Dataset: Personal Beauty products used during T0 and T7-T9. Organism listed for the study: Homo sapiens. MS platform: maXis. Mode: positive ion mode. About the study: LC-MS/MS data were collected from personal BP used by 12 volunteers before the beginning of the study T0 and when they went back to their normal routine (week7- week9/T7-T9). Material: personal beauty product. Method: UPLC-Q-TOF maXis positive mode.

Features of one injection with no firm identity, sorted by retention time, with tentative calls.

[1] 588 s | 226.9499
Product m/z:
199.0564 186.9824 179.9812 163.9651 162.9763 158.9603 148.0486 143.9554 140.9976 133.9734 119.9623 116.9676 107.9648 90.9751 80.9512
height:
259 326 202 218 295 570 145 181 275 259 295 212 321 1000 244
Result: Likely inorganic or metal-containing ion. A better scan would help confirm this. Estimated probability 0.76.

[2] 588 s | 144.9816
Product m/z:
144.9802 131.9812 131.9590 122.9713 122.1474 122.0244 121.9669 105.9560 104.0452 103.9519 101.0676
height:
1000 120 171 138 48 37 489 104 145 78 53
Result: Likely inorganic or metal-containing ion. Estimated probability 0.80.

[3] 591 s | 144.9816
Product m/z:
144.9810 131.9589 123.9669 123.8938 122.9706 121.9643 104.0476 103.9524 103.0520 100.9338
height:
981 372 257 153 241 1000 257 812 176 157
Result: Likely inorganic or metal-containing ion. Estimated probability 0.80.
